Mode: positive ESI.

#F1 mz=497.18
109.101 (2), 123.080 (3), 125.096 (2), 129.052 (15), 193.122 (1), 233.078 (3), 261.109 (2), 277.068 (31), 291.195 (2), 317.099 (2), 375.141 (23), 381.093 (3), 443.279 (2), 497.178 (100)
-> Small ions: 125.096 C8H13O+, 123.080 C8H11O+. Eluted at 279 s.

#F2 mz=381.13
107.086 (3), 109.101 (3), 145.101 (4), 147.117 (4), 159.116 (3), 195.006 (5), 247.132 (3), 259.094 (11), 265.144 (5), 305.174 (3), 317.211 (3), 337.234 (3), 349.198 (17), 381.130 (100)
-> Small ions: 159.116 C12H15+, 147.117 C11H15+, 145.101 C11H13+, 109.101 C8H13+, 107.086 C8H11+. Eluted at 281 s.

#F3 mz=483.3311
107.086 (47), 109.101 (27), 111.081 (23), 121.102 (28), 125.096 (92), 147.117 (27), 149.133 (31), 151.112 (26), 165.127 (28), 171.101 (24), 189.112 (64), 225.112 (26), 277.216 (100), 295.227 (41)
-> Small ions: 165.127 C11H17O+, 151.112 C10H15O+, 149.133 C11H17+, 147.117 C11H15+, 125.096 C8H13O+, 111.081 C7H11O+, 109.101 C8H13+, 107.086 C8H11+. Eluted at 280 s.

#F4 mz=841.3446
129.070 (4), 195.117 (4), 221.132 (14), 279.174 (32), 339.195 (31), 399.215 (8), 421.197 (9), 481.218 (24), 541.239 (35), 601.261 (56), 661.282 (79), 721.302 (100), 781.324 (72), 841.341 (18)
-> No annotation. Eluted at 280 s.

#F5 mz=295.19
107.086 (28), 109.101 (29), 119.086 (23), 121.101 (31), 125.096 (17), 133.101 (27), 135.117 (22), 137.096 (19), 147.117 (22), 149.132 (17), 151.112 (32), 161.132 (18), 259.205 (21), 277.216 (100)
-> Small ions: 161.132 C12H17+, 151.112 C10H15O+, 149.132 C11H17+, 147.117 C11H15+, 137.096 C9H13O+, 135.117 C10H15+, 133.101 C10H13+, 125.096 C8H13O+, 119.086 C9H11+, 109.101 C8H13+, 107.086 C8H11+. Eluted at 280 s.

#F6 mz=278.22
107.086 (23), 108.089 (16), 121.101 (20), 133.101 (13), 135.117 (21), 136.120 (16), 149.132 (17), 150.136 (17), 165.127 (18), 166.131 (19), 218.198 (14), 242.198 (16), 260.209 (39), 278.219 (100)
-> Tentative composition C18H29O2+. What was isolated is the M+1 isotope of that ion. Eluted at 281 s.

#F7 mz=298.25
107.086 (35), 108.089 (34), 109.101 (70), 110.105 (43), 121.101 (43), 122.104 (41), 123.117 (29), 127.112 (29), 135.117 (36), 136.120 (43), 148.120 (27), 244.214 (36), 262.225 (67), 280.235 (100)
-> Small ions: 135.117 C10H15+, 127.112 C8H15O+, 123.117 C9H15+, 109.101 C8H13+, 107.086 C8H11+. Eluted at 281 s.

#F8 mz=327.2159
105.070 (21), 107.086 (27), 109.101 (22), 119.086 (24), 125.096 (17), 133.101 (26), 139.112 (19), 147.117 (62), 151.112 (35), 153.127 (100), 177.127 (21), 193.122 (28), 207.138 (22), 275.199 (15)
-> Small ions: 153.127 C10H17O+, 151.112 C10H15O+, 147.117 C11H15+, 139.112 C9H15O+, 133.101 C10H13+, 125.096 C8H13O+, 119.086 C9H11+, 109.101 C8H13+, 107.086 C8H11+, 105.070 C8H9+. Eluted at 280 s.

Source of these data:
Organisms in the study include: Homo sapiens, Felis catus
MS platform: qExactive
Preparation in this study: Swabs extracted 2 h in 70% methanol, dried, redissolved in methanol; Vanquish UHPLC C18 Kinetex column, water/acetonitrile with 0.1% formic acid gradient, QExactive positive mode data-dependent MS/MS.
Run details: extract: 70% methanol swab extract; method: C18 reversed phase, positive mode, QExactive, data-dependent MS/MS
Data set: Fermentation Festival Samples GNPS
Keywords: Fermentation
